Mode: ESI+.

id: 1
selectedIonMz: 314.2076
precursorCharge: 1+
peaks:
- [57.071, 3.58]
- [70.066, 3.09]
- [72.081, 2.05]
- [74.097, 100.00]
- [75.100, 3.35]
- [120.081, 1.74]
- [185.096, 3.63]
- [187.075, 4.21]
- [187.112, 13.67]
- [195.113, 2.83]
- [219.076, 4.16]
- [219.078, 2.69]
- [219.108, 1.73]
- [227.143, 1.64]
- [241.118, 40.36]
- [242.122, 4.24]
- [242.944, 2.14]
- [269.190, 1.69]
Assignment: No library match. Ranked ion formulas (unconfirmed): C15H28N3O4+ 0.48. Fragments with one fitting formula: 74.097 C4H12N+. Elutes at 3.6 min.

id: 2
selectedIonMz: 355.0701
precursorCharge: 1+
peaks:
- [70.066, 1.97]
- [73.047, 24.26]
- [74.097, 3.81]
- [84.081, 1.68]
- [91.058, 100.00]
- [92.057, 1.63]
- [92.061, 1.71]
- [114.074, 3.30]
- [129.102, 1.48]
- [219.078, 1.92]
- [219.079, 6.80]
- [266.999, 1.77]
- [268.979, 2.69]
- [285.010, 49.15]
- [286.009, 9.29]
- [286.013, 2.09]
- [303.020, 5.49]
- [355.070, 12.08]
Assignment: Likely siloxane background ion. Elutes at 3.9 min.

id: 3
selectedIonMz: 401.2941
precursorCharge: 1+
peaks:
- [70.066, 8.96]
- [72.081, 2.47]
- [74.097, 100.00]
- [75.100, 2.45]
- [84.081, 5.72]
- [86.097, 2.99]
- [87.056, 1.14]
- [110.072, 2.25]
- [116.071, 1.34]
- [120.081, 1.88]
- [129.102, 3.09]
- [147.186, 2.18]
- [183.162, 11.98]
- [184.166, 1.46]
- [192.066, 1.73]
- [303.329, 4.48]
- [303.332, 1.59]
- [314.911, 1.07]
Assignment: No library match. Formula: undetermined. Fragments with one fitting formula: 84.081 C5H10N+, 74.097 C4H12N+, 70.066 C4H8N+. Elutes at 3.9 min.

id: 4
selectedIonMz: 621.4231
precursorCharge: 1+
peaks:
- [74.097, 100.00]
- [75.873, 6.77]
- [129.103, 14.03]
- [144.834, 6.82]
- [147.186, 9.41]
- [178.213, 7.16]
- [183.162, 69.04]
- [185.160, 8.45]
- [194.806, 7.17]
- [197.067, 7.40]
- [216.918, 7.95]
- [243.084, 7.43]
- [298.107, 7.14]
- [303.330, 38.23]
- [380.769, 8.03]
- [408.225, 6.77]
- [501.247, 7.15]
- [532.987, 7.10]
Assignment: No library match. Formula: undetermined. Fragments with one fitting formula: 129.103 C6H13N2O+, 74.097 C4H12N+. Elutes at 4.1 min.

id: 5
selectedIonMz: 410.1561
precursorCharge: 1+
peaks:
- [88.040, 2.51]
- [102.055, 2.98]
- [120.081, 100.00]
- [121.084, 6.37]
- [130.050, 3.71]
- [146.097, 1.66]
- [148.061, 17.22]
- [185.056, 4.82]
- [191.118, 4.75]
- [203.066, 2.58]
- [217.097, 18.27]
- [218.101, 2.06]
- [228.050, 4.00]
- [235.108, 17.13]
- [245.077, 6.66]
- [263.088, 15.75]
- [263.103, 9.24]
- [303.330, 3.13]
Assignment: Likely Phe-Asp-Glu, NC(Cc1ccccc1)C(=O)NC(CC(=O)O)C(=O)NC(CCC(=O)O)C(=O)O or a close isomer (C18H23N3O8, [M+H]+). Class: Polypeptides. Elutes at 4.2 min.
Peak assignments: 120.081: C8H10N+ | 148.061: C5H10NO4+ | 185.056: C7H9N2O4+ | 191.118: C11H15N2O+ | 217.097: C12H13N2O2+ (loss of C6H11NO6) | 228.050: C9H10NO6+ (loss of C9H14N2O2) | 235.108: C12H15N2O3+ (loss of C6H9NO5) | 245.077: C9H13N2O6+ (loss of C9H11NO2) | 263.088: C9H15N2O7+ (loss of C9H9NO) | 263.103: C13H15N2O4+ (loss of C5H9NO4)
Structure candidates for C18H23N3O8 [M+H]+, most likely first: Phe-Asp-Glu, NC(Cc1ccccc1)C(=O)NC(CC(=O)O)C(=O)NC(CCC(=O)O)C(=O)O (0.74) | none of these (0.26)

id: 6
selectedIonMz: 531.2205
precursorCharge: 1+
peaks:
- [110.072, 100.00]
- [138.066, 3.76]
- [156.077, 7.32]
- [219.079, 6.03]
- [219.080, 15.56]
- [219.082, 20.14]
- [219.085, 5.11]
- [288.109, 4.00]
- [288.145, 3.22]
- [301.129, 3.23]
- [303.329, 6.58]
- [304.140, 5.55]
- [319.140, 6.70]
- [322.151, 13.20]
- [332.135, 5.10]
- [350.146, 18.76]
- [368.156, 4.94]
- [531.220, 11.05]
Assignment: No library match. Formula: undetermined. Fragments with one fitting formula: 156.077 C6H10N3O2+, 110.072 C5H8N3+. Elutes at 4.2 min.

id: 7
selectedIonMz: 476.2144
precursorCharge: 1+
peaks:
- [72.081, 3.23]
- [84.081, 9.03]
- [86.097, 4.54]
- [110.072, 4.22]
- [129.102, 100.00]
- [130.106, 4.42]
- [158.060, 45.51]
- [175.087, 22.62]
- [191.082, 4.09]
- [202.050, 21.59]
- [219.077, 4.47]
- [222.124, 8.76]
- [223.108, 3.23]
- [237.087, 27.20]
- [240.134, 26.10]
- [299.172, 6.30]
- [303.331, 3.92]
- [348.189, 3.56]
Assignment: C22H30N5O7+; most likely C22H29N5O7 as [M+H]+. No structure assigned. Elutes at 4.4 min.
Peak assignments: 84.081: C5H10N+ | 86.097: C5H12N+ | 110.072: C5H8N3+ | 129.102: C6H13N2O+ | 158.060: C10H8NO+ | 175.087: C10H11N2O+ | 191.082: C10H11N2O2+ | 202.050: C11H8NO3+ | 219.077: C11H11N2O3+ | 222.124: C11H16N3O2+ | 237.087: C11H13N2O4+ | 240.134: C11H18N3O3+ | 299.172: C13H23N4O4+ (loss of C9H7NO3)
Structure candidates for C22H29N5O7 [M+H]+, most likely first: NCCCCC(NC(=O)C1CCC(=O)N1)C(=O)NC(CC1(O)C(=O)Nc2ccccc21)C(=O)O (in silico) (0.19) | none of these (0.81)

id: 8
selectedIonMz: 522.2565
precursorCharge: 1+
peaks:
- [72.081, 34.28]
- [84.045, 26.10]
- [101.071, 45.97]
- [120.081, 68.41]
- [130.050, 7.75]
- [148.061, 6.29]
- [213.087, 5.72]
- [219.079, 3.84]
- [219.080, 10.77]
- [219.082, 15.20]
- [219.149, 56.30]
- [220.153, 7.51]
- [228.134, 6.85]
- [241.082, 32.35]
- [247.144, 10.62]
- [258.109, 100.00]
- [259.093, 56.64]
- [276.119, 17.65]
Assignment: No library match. Formula: undetermined. Fragments with one fitting formula: 130.050 C5H8NO3+, 120.081 C8H10N+, 101.071 C4H9N2O+, 84.045 C4H6NO+, 72.081 C4H10N+. Elutes at 4.8 min.

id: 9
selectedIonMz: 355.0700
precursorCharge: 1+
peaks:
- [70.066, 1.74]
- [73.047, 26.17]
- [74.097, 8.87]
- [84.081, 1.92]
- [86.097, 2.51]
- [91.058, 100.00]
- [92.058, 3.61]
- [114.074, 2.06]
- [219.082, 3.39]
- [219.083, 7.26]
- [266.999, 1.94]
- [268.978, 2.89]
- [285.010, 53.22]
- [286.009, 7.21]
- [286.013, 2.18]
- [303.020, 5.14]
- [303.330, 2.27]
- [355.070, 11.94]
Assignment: Likely siloxane background ion. Elutes at 4.9 min.

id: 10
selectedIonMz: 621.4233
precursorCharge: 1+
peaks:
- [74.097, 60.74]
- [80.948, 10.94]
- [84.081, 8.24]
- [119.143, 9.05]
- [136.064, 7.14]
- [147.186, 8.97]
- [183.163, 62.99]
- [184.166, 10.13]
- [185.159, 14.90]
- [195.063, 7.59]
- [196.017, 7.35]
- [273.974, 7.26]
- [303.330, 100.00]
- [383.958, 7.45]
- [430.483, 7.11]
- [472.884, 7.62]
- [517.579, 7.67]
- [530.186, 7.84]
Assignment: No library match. Formula: undetermined. Fragments with one fitting formula: 84.081 C5H10N+, 74.097 C4H12N+. Elutes at 5.1 min.

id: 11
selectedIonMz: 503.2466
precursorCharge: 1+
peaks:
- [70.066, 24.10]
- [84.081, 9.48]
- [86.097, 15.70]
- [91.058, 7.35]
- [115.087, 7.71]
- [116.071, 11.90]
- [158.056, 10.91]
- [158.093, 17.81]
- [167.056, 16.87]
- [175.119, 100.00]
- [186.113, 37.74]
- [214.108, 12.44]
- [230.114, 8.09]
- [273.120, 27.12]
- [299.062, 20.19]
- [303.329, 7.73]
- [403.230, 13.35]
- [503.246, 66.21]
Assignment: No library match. Formula: undetermined. Fragments with one fitting formula: 158.093 C6H12N3O2+, 116.071 C5H10NO2+, 115.087 C5H11N2O+, 86.097 C5H12N+, 84.081 C5H10N+, 70.066 C4H8N+. Elutes at 5.2 min.

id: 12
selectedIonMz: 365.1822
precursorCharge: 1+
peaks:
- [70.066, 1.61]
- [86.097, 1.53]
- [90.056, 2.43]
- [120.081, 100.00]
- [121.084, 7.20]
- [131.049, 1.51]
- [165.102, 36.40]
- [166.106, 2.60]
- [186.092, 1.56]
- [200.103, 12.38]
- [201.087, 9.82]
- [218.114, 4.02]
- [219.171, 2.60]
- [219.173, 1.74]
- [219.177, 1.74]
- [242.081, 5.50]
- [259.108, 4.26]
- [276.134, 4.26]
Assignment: Tentatively Phe-Gln-Ala, CC(NC(=O)C(CCC(N)=O)NC(=O)C(N)Cc1ccccc1)C(=O)O or a related isomer (C17H24N4O5, [M+H]+). Elutes at 5.3 min.
Peak assignments: 120.081: C8H10N+ | 165.102: C9H13N2O+ | 200.103: C8H14N3O3+ (loss of C9H11NO2) | 201.087: C8H13N2O4+ (loss of C9H12N2O) | 218.114: C8H16N3O4+ (loss of C9H9NO) | 242.081: C14H12NO3+ (loss of C3H13N3O2) | 259.108: C14H15N2O3+ (loss of C3H10N2O2) | 276.134: C14H18N3O3+ (loss of C3H7NO2)
Structure candidates for C17H24N4O5 [M+H]+, most likely first: Phe-Gln-Ala, CC(NC(=O)C(CCC(N)=O)NC(=O)C(N)Cc1ccccc1)C(=O)O (0.68) | none of these (0.32)

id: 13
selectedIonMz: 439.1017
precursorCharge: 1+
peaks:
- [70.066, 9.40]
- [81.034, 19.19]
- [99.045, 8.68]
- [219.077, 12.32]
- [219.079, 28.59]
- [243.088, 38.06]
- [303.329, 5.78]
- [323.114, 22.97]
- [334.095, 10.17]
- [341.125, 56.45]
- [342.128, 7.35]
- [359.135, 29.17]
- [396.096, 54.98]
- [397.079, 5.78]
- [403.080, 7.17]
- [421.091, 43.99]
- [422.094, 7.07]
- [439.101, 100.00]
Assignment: C17H20N4O8P+; most likely C17H19N4O8P as [M+H]+. No structure assigned. Elutes at 5.4 min.
Peak assignments: 70.066: C4H8N+ | 81.034: C5H5O+ | 99.045: C5H7O2+ | 219.077: C11H11N2O3+ | 219.079: C9H16O4P+ | 334.095: C15H17N3O4P+ (loss of C2H3NO4) | 341.125: C17H17N4O4+ (loss of H3PO4) | 359.135: C17H19N4O5+ (loss of HPO3) | 396.096: C16H19N3O7P+ (loss of HNCO) | 397.079: C16H18N2O8P+ (loss of CH2N2) | 403.080: C17H16N4O6P+ (loss of 2 H2O) | 421.091: C17H18N4O7P+ (loss of H2O) | 439.101: C17H20N4O8P+ (precursor)
Structure candidates, most likely first: Cc1cc2nc3c(O)nc(=O)nc-3n(CC(O)C(O)C3COP(=O)(O)O3)c2cc1C as [M+H]+ (0.14) | flavin mononucleotide, Cc1cc2nc3c(O)nc(=O)nc-3n(CC(O)C(O)C(O)COP(=O)(O)O)c2cc1C as [M+H-H2O]+ (0.04) | none of these (0.82)

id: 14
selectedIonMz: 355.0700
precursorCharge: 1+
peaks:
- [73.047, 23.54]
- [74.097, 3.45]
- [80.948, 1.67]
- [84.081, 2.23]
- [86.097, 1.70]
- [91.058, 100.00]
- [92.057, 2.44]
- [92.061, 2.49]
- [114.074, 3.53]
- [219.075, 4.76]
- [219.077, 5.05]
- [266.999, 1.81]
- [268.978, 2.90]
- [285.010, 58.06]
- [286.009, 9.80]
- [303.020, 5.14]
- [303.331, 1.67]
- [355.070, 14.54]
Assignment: Likely siloxane background ion. Elutes at 5.4 min.

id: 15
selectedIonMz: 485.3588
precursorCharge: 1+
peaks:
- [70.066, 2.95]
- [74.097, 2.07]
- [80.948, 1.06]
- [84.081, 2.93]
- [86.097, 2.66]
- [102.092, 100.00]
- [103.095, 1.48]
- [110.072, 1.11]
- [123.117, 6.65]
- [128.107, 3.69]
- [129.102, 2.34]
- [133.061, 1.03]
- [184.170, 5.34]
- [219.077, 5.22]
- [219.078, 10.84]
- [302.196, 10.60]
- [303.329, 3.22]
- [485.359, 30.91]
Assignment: Likely CC1(C)CC(OC(=O)CCC(=O)OC2CC(C)(C)N(CCO)C(C)(C)C2)CC(C)(C)N1CCO (C26H48N2O6, [M+H]+). Class: Piperidines. Elutes at 5.6 min.
Peak assignments: 102.092: C5H12NO+ | 123.117: C9H15+ | 184.170: C11H22NO+ (piece *C1CC(C)(C)N(CCO)C(C)(C)C1) | 219.077: C11H11N2O3+ | 302.196: C15H28NO5+ (piece *OC(=O)CCC(=O)OC1CC(C)(C)N(CCO)C(C)(C)C1) | 485.359: C26H49N2O6+ (precursor)
Structure candidates for C26H48N2O6 [M+H]+, most likely first: CC1(C)CC(OC(=O)CCC(=O)OC2CC(C)(C)N(CCO)C(C)(C)C2)CC(C)(C)N1CCO (0.71) | CCON1C(C)(C)CC(OC(=O)CCC(=O)OC2CC(C)(C)N(OCC)C(C)(C)C2)CC1(C)C (0.04) | none of these (0.25)

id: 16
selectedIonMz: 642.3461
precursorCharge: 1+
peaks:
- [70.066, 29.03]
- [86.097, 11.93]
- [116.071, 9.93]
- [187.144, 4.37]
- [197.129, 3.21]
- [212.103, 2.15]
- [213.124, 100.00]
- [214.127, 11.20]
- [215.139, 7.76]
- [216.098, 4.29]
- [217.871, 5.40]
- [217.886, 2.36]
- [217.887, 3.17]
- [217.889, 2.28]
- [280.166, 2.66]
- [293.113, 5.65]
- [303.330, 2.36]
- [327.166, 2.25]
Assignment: Tentative composition C28H48N7O10+. Elutes at 5.8 min.
Peak assignments: 70.066: C4H8N+ | 86.097: C5H12N+ | 116.071: C5H10NO2+ | 187.144: C9H19N2O2+ | 213.124: C10H17N2O3+ | 215.139: C10H19N2O3+ | 216.098: C8H14N3O4+ | 293.113: C14H17N2O5+

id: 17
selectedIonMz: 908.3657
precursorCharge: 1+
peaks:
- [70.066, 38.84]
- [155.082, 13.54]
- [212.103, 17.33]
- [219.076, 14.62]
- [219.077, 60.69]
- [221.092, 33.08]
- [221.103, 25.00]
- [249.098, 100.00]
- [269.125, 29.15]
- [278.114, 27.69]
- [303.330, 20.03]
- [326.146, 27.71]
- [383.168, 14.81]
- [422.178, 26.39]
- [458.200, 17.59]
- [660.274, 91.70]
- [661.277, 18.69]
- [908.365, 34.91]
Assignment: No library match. Formula: undetermined. Fragments with one fitting formula: 155.082 C7H11N2O2+, 70.066 C4H8N+. Elutes at 6.1 min.

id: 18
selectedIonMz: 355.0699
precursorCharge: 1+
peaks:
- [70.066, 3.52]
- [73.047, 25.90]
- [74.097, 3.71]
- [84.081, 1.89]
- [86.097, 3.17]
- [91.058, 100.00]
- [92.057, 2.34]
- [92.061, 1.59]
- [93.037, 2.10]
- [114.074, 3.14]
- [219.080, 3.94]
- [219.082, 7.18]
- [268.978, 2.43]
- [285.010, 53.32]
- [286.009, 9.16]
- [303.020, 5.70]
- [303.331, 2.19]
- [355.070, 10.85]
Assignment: Likely siloxane background ion. Elutes at 6.5 min.

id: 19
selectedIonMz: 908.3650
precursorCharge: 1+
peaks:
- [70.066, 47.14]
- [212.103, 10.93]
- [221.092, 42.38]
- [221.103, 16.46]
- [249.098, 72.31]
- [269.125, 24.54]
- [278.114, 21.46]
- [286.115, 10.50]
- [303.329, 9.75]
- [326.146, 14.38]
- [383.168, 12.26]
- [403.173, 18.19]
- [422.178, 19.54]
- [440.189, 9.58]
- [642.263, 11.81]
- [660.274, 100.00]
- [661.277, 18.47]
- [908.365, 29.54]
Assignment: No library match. Formula: undetermined. Fragments with one fitting formula: 70.066 C4H8N+. Elutes at 6.7 min.

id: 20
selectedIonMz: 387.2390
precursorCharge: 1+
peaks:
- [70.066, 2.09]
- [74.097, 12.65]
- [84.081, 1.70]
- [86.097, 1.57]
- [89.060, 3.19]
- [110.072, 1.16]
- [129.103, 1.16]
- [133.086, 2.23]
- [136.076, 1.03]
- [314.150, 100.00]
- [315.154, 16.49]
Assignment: Tentative composition C21H31N4O3+. Elutes at 6.8 min.
Peak assignments: 74.097: C4H12N+ | 314.150: C17H20N3O3+ (loss of C4H11N)

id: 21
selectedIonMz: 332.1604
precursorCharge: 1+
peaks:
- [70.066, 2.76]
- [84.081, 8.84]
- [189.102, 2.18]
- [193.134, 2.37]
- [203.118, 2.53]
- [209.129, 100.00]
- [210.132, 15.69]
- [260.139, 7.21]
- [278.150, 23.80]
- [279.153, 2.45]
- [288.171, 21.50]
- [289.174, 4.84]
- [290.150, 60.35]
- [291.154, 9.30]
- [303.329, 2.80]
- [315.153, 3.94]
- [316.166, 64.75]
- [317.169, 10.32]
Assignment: Tentative composition C17H22N3O4+. Elutes at 6.9 min.
Peak assignments: 84.081: C5H10N+ | 209.129: C11H17N2O2+ (loss of C6H5NO2) | 260.139: C14H18N3O2+ (loss of C3H4O2) | 278.150: C14H20N3O3+ (loss of C3H2O) | 288.171: C16H22N3O2+ (loss of CO2) | 290.150: C15H20N3O3+ (loss of C2H2O)
Structure candidates for C17H21N3O4 [M+H]+, most likely first: CC(=O)NCC1CN(c2ccc3c(c2)N(C=O)CCCC3)C(=O)O1 (0.10) | CC(=O)NCC1CN(c2ccc3c(c2)CCCCN3C=O)C(=O)O1 (0.04) | none of these (0.86)

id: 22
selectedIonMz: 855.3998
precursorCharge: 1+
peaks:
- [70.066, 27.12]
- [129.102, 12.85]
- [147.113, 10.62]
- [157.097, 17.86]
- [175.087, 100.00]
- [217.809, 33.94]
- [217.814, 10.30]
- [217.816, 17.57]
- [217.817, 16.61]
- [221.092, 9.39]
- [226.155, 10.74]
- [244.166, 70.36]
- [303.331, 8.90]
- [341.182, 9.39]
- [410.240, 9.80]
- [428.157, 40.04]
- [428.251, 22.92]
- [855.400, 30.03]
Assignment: C39H55N10O12+; most likely C39H54N10O12 as [M+H]+. No structure assigned. Elutes at 6.9 min.
Peak assignments: 70.066: C4H8N+ | 129.102: C6H13N2O+ | 147.113: C6H15N2O2+ | 157.097: C7H13N2O2+ | 175.087: C10H11N2O+ | 221.092: C11H13N2O3+ | 226.155: C11H20N3O2+ | 244.166: C11H22N3O3+ | 855.400: C39H55N10O12+ (precursor)
Structure candidates for C39H54N10O12 [M+H]+, most likely first: NCCCCC(NC(=O)C1CCCN1C(=O)C(CO)NC(=O)C1CCCN1C(=O)C(Cc1c[nH]c2ccc(O)cc12)NC(=O)C(CC(N)=O)NC(=O)C1CCC(=O)N1)C(=O)O (in silico) (0.12) | none of these (0.88)

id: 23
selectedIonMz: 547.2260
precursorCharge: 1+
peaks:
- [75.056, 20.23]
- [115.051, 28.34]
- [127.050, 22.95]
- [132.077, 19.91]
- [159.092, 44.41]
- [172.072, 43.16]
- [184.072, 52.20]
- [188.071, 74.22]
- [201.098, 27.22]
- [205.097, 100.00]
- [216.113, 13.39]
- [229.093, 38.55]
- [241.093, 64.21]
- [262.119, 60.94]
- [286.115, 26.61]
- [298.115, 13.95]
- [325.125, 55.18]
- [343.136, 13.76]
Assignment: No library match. Ranked ion formulas (unconfirmed): C23H31N8O8+ 0.29. Fragments with one fitting formula: 172.072 C6H10N3O3+, 159.092 C10H11N2+, 127.050 C5H7N2O2+, 115.051 C4H7N2O2+, 75.056 C2H7N2O+. Elutes at 7.0 min.

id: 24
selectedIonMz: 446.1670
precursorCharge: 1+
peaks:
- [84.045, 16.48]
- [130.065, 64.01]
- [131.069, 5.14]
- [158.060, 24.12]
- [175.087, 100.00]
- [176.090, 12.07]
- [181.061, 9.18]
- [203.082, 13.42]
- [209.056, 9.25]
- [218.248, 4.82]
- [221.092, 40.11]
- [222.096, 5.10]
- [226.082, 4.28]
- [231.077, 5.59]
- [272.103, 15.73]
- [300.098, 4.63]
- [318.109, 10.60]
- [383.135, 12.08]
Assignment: C20H24N5O7+; most likely C20H23N5O7 as [M+H]+. No structure assigned. Elutes at 7.1 min.
Peak assignments: 84.045: C4H6NO+ | 130.065: C9H8N+ | 158.060: C10H8NO+ | 175.087: C10H11N2O+ | 181.061: C8H9N2O3+ | 203.082: C11H11N2O2+ | 209.056: C9H9N2O4+ | 221.092: C11H13N2O3+ | 226.082: C9H12N3O4+ | 231.077: C12H11N2O3+ | 272.103: C14H14N3O3+ (loss of C6H10N2O4) | 300.098: C15H14N3O4+ (loss of C5H10N2O3) | 318.109: C15H16N3O5+ (loss of C5H8N2O2) | 383.135: C19H19N4O5+ (loss of CH5NO2)
Structure candidates for C20H23N5O7 [M+H]+, most likely first: NC(=O)CC(NC(=O)C1CCC(=O)N1)C(=O)NC(Cc1c[nH]c2ccc(O)cc12)C(=O)O (in silico) (0.10) | none of these (0.90)

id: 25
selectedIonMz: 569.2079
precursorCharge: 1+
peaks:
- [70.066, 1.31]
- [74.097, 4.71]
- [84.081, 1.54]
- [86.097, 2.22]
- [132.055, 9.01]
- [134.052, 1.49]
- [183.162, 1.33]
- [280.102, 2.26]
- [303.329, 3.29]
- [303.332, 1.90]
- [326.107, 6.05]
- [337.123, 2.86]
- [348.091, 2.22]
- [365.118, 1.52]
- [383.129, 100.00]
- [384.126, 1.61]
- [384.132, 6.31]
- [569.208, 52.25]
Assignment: C23H30N8NaO8+; most likely C23H30N8O8 as [M+Na]+. No structure assigned. Class: Polypeptides. Another ion of the same compound would help confirm this. Elutes at 7.1 min.
Peak assignments: 74.097: C4H12N+ | 383.129: C12H20N6NaO7+ (loss of C11H10N2O) | 569.208: C23H30N8NaO8+ (precursor)

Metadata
Sample origin: Vipera
Instrument: Q Exactive HF
Preparation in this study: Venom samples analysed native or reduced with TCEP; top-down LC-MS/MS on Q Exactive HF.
Study design: Top-down proteomics of venoms from twelve Turkish viper species. Each venom was analysed native and after reduction with TCEP to characterise venom proteoforms including disulfide-bonded ones.
Run details: material: venom; treatment: native (not reduced)
Dataset: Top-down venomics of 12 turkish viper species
Keywords: Venom, Top-down proteomics, Top-down venomics
